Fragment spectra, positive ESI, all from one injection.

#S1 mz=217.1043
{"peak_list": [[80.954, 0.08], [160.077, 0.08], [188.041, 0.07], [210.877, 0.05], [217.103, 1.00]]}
Likely inorganic or metal-containing ion. A better scan would help confirm this. Retention 11.4 min.

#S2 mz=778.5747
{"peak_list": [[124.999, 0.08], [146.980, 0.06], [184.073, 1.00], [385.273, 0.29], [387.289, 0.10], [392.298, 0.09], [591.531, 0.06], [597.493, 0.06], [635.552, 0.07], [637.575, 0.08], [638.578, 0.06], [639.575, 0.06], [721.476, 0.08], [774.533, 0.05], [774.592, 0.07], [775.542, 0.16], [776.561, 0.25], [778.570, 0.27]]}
Ion formula probably C45H81NO7P+. Retention 10.6 min.
Peaks: 124.999: C2H6O4P+ | 184.073: C5H15NO4P+ | 387.289: C25H39O3+ | 591.531: C38H71O4+ | 635.552: C40H76O3P+ | 639.575: C43H75O3+ | 778.570: C45H81NO7P+ (precursor)

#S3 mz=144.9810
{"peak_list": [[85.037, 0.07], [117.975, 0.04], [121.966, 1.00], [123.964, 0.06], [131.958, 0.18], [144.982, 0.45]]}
Likely inorganic or metal-containing ion. Retention 10.4 min.

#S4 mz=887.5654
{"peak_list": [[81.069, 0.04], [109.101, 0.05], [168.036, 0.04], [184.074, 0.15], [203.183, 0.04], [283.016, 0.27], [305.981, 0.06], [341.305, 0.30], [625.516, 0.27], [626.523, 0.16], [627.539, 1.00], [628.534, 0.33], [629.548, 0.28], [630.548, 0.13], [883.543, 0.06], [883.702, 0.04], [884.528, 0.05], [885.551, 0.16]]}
Ion formula probably C47H84O13P+. Retention 10.9 min.
Peaks: 81.069: C6H9+ | 109.101: C8H13+ | 283.016: C15H8O4P+ | 341.305: C21H41O3+ | 629.548: C41H73O4+

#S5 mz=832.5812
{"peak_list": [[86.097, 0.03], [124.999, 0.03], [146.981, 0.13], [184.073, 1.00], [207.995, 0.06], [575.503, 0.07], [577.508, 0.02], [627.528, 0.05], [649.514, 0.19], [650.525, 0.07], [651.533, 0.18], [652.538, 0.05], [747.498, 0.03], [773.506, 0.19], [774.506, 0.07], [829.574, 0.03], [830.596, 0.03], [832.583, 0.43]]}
Ion formula probably C46H84NNaO8P+. Retention 11.3 min.
Peaks: 146.981: C2H5NaO4P+ | 773.506: C43H75NaO8P+ loss of C3H9N | 774.506: C42H74NNaO8P+ loss of C4H10 | 832.583: C46H84NNaO8P+ (precursor)

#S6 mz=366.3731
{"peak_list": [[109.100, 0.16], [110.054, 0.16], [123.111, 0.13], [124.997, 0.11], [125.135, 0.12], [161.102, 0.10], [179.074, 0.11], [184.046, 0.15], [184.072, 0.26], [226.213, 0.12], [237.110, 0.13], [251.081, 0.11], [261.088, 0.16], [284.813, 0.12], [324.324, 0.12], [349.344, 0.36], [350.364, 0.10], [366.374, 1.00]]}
Mass differences fit NH3 to 349.344, C3H6 to 324.324. Retention 10.5 min.

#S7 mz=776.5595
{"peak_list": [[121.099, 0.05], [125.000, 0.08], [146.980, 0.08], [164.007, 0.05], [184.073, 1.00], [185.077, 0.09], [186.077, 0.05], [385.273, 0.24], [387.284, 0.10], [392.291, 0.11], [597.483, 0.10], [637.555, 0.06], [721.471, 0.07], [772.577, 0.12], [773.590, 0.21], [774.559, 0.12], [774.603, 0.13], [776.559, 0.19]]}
C45H79NO7P+; most likely C45H78NO7P as [M+H]+. No structure assigned. Retention 10.6 min.
Peaks: 125.000: C2H6O4P+ | 184.073: C5H15NO4P+ | 637.555: C43H73O3+ | 776.559: C45H79NO7P+ (precursor)

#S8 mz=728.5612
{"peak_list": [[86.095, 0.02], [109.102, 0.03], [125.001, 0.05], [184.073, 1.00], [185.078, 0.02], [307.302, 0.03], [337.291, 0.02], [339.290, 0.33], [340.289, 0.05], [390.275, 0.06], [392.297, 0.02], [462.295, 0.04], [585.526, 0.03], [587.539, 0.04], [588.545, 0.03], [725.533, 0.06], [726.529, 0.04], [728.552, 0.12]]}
The ion is C41H79NO7P+. A better scan would help confirm this. Retention 10.6 min.
Peaks: 125.001: C2H6O4P+ | 184.073: C5H15NO4P+ | 339.290: C21H39O3+ | 390.275: C20H41NO4P+ | 728.552: C41H79NO7P+ (precursor)

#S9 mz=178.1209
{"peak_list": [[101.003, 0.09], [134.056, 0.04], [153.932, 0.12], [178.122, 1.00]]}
The ion is C11H16NO+. A better scan would help confirm this. Retention 10.8 min.

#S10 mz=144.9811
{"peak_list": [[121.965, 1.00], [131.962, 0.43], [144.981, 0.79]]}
Ion formula probably C2H7ClO3P+. A better scan would help confirm this. Much of the strong signal is not assigned to this ion. Retention 10.9 min.

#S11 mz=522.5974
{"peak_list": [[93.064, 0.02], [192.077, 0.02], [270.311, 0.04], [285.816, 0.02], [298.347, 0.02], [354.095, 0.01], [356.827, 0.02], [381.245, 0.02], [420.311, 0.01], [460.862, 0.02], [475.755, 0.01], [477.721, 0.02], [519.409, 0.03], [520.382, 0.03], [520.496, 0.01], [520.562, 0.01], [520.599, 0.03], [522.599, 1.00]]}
Ion formula probably C36H76N+. A better scan would help confirm this. Retention 10.9 min.

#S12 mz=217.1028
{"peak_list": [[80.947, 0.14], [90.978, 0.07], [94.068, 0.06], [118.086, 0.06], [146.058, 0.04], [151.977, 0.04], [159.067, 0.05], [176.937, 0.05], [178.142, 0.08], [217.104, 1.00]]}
Likely inorganic or metal-containing ion. A better scan would help confirm this. Retention 10.9 min.

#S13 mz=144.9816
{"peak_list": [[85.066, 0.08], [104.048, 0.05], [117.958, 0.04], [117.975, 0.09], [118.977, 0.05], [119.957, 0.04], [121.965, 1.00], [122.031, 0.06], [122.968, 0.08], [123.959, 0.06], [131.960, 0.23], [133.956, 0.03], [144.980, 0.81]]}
Likely inorganic or metal-containing ion. Retention 11.5 min.

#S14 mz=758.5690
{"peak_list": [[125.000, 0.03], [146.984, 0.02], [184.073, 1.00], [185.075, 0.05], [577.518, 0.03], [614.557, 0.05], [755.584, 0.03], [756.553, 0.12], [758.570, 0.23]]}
Tentatively the lipid PC 34:2 (C42H80NO8P, [M+H]+). Retention 11.2 min.
Peaks: 184.073: C5H15NO4P+ | 614.557: C37H77NO3P+ | 758.570: C42H81NO8P+ (precursor)

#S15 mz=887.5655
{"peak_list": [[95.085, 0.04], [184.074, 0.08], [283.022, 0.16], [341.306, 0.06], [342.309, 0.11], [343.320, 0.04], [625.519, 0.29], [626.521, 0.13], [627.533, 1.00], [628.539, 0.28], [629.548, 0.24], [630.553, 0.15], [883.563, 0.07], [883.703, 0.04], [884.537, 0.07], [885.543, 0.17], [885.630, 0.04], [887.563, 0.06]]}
Likely the lipid PI 38:4 (C47H83O13P, [M+H]+). Retention 10.8 min.
Peaks: 95.085: C7H11+ | 341.306: C21H41O3+ | 343.320: C21H43O3+ | 627.533: C41H71O4+ | 629.548: C41H73O4+ | 887.563: C47H84O13P+ (precursor)

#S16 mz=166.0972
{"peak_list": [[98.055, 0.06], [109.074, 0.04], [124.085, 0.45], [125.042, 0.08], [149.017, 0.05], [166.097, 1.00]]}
Ion formula probably C8H12N3O+. A better scan would help confirm this. Retention 11.4 min.

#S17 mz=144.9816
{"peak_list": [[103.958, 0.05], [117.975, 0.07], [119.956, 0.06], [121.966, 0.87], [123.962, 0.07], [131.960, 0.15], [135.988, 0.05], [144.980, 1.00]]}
Likely inorganic or metal-containing ion. Retention 11.0 min.

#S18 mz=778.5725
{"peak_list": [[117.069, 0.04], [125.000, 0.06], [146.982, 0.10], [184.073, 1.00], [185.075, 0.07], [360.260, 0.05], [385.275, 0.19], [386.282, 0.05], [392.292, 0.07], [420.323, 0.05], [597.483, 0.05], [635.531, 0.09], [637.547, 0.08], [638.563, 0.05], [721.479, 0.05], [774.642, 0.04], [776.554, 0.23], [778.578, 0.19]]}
Ion formula probably C45H81NO7P+. Retention 11.1 min.
Peaks: 117.069: C9H9+ | 125.000: C2H6O4P+ | 184.073: C5H15NO4P+ | 385.275: C25H37O3+ | 638.563: C39H77NO3P+ | 778.578: C45H81NO7P+ (precursor)

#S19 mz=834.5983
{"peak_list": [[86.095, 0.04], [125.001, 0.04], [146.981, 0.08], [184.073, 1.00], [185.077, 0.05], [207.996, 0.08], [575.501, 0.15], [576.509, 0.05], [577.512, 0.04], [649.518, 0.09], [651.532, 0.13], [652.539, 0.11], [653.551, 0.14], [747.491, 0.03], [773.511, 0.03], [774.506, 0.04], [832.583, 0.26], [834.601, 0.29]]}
C48H85NO8P+; most likely C48H84NO8P as [M+H]+. No structure assigned. Retention 11.2 min.
Peaks: 184.073: C5H15NO4P+ | 575.501: C37H67O4+ | 834.601: C48H85NO8P+ (precursor)

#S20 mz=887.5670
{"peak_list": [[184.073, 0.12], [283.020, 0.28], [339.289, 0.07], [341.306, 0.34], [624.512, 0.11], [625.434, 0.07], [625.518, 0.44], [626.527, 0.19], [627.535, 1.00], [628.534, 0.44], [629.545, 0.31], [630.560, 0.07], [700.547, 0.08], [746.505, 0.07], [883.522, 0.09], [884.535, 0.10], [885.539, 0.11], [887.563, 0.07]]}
C47H84O13P+; most likely C47H83O13P as [M+H]+. No structure assigned. Class: Glycerophospholipids. Retention 10.9 min.
Peaks: 283.020: C8H12O9P+ | 339.289: C21H39O3+ | 341.306: C21H41O3+ | 625.434: C35H61O9+ | 627.535: C41H71O4+ | 887.563: C47H84O13P+ (precursor)

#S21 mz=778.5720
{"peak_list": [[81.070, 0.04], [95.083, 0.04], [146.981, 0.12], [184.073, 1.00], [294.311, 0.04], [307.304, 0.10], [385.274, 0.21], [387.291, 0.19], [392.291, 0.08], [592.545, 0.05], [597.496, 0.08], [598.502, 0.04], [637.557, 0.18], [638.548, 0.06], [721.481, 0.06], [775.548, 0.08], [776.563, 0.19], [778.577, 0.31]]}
Ion formula probably C45H81NO7P+. Retention 10.4 min.
Peaks: 184.073: C5H15NO4P+ | 637.557: C43H73O3+ | 778.577: C45H81NO7P+ (precursor)

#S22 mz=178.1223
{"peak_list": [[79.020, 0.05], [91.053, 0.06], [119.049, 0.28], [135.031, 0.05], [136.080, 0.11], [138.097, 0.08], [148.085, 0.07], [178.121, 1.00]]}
The ion is C11H16NO+. Retention 11.4 min.

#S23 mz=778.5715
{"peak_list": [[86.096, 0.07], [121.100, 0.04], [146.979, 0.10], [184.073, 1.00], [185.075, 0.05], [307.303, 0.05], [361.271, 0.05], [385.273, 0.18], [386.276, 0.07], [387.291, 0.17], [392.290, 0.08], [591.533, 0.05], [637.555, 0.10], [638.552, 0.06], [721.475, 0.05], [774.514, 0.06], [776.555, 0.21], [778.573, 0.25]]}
Ion formula probably C45H81NO7P+. Retention 10.5 min.
Peaks: 86.096: C5H12N+ | 121.100: C9H13+ | 184.073: C5H15NO4P+ | 361.271: C23H37O3+ | 387.291: C25H39O3+ | 392.290: C20H43NO4P+ | 591.533: C38H71O4+ | 637.555: C43H73O3+ | 638.552: C42H72NO3+ | 778.573: C45H81NO7P+ (precursor)

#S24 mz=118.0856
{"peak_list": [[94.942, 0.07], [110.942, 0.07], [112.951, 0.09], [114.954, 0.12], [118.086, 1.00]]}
Ion formula probably C5H12NO2+. A better scan would help confirm this. Retention 10.6 min.

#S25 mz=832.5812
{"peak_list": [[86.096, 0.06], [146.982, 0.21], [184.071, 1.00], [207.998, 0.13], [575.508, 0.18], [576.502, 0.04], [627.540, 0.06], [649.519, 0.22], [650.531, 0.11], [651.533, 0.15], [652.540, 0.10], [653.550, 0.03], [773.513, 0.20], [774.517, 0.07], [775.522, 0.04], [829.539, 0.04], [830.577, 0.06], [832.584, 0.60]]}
Ion formula probably C46H84NNaO8P+. Retention 11.3 min.
Peaks: 86.096: C5H12N+ | 146.982: C2H5NaO4P+ | 207.998: C3H8NNaO6P+ | 627.540: C36H77NaO4P+ | 773.513: C43H75NaO8P+ loss of C3H9N | 832.584: C46H84NNaO8P+ (precursor)

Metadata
Organism: Mus musculus
Acquired on: maXis
Study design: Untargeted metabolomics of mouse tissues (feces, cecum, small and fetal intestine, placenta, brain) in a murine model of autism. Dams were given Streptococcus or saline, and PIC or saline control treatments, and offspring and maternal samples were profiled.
Data set: CalTech murine model autism study
Keywords: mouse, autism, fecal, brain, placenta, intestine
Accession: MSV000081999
